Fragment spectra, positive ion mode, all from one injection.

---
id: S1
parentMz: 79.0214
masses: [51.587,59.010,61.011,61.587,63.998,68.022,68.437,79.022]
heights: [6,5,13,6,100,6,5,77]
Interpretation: Likely Dimethyl sulfoxide, C[S+](C)[O-] or a close isomer (C2H6OS, [M+H]+). Elutes at 5.0 min. CE 35.
Ranked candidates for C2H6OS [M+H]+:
  0.48 Dimethyl sulfoxide, C[S+](C)[O-]
  0.11 2-Mercaptoethanol, OCCS
  0.41 other
Annotated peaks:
  79.022 = C2H7OS+ (precursor)
  61.011 = C2H5S+ (loss of H2O)

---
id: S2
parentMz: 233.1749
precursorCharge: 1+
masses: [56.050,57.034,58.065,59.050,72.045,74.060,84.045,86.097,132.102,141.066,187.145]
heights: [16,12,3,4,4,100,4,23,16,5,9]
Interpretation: Small ions: 86.097 C5H12N+, 57.034 C3H5O+, 56.050 C3H6N+. Possible markers: 86.097 (leucine or isoleucine immonium). The spectrum may be mixed. Elutes at 5.0 min. CE 35.

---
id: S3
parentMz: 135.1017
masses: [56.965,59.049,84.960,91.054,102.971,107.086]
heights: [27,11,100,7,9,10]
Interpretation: Tentative composition C6H15O3+. Some main peaks are unassigned, so the spectrum may be mixed. The spectrum may be mixed. Elutes at 5.0 min. CE 35.

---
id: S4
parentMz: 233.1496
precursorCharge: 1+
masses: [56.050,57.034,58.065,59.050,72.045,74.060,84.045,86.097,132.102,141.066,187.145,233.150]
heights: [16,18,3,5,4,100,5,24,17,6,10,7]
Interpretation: Ion C10H21N2O4+, likely [M+H]+ of C10H20N2O4; structure open. Likely class: Carboxylic acids and derivatives. Elutes at 5.0 min. CE 35.
Ranked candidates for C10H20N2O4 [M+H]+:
  0.30 Threonylleucine, CC(C)CC(NC(=O)C(N)C(C)O)C(=O)O
  0.10 Thr-Ile, CCC(C)C(NC(=O)C(N)C(C)O)C(=O)O
  0.60 other
Annotated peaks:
  233.150 = C10H21N2O4+ (precursor)
  187.145 = C9H19N2O2+ (loss of CH2O2)
  132.102 = C6H14NO2+
  86.097 = C5H12N+
  84.045 = C4H6NO+
  74.060 = C3H8NO+
  59.050 = C3H7O+
  57.034 = C3H5O+
  56.050 = C3H6N+

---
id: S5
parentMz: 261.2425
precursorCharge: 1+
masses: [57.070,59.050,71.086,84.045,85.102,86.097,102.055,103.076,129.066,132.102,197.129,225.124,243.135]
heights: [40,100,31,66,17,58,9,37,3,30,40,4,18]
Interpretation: Small ions: 103.076 C5H11O2+, 85.102 C6H13+, 71.086 C5H11+, 59.050 C3H7O+, 57.070 C4H9+. Elutes at 5.0 min. CE 35.

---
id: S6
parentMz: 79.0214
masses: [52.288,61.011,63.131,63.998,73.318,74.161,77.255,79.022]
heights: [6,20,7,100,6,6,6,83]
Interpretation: C2H6OS, seen as [M+H]+; assigned to Dimethyl sulfoxide, C[S+](C)[O-]. Elutes at 5.0 min. CE 35.
Ranked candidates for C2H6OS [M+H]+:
  0.90 Dimethyl sulfoxide, C[S+](C)[O-]
  0.10 other
Annotated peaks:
  79.022 = C2H7OS+ (precursor)
  61.011 = C2H5S+ (loss of H2O)

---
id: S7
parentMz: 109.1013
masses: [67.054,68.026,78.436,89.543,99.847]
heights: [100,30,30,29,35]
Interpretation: Ion formula C8H13+; adduct and structure open. This scan alone may not settle the call. Elutes at 5.1 min. CE 35.

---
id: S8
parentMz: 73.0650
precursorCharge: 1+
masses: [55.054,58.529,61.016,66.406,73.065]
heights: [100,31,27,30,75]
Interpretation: Ion formula C4H9O+; adduct and structure open. This scan alone may not settle the call. Elutes at 5.1 min. CE 35.
Ranked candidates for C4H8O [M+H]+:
  0.33 2-methylpropanal, CC(C)C=O
  0.11 Butanone, CCC(C)=O
  0.08 Butanal, CCCC=O
  0.48 other
Annotated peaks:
  73.065 = C4H9O+ (precursor)
  55.054 = C4H7+ (loss of H2O)

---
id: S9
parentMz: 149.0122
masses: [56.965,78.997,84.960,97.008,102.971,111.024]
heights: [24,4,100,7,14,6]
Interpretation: Reads as calcium adduct ion (CaC3H9O4+). The spectrum may be mixed. Elutes at 5.1 min. CE 35.

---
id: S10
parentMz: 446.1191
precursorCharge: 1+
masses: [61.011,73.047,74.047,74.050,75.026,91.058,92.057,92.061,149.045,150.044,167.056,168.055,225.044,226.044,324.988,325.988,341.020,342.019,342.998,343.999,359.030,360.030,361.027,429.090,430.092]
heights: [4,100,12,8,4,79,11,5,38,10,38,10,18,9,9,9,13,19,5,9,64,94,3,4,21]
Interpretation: Reads as siloxane background ion. Elutes at 5.1 min. CE 35.

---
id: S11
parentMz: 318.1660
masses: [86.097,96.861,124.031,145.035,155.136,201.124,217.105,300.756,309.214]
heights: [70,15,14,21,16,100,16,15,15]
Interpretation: Ion C13H24N3O6+, likely [M+H]+ of C13H23N3O6; structure open. Likely class: Polypeptides. This scan alone may not settle the call. Elutes at 5.1 min. CE 35.
Ranked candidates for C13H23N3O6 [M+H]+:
  0.10 Asp-Ile-Ala, CCC(C)C(NC(=O)C(N)CC(=O)O)C(=O)NC(C)C(=O)O
  0.10 Asp-Leu-Ala, CC(C)CC(NC(=O)C(N)CC(=O)O)C(=O)NC(C)C(=O)O
  0.80 other
Annotated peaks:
  201.124 = C9H17N2O3+
  86.097 = C5H12N+

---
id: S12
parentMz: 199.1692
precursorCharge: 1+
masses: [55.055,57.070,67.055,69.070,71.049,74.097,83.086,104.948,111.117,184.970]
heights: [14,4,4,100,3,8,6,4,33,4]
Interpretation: Ion C12H23O2+, likely [M+H]+ of C12H22O2; structure open. Elutes at 5.1 min. CE 35.
Annotated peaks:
  111.117 = C8H15+ (loss of C4H8O2)
  83.086 = C6H11+
  69.070 = C5H9+
  55.055 = C4H7+

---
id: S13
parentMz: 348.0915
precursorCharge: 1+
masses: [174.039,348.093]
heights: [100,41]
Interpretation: Tentative composition C12H15N5NaO6+. This ion alone may not settle the call. Elutes at 5.1 min. CE 35.
Annotated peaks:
  348.093 = C12H15N5NaO6+ (precursor)
  174.039 = C5H5N5NaO+

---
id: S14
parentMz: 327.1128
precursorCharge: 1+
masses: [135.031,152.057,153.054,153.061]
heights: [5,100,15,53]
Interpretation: Tentative composition C12H16N5O6+. The selected precursor is its M+1 isotope peak. Elutes at 5.1 min. CE 35.

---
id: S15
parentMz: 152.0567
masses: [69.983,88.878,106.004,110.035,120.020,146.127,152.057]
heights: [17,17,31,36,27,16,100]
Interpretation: Ion formula C5H6N5O+; adduct and structure open. Elutes at 5.1 min. CE 35.

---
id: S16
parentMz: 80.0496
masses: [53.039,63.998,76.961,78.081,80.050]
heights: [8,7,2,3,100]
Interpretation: Ion formula C5H6N+; adduct and structure open. Elutes at 5.1 min. CE 35.

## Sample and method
Sample origin: Vibrio cholerae
Mass spectrometer: Thermo Fusion Orbitrap
Material: bacterial cells
Strain: N16961 background
Method: rp pos
Sample: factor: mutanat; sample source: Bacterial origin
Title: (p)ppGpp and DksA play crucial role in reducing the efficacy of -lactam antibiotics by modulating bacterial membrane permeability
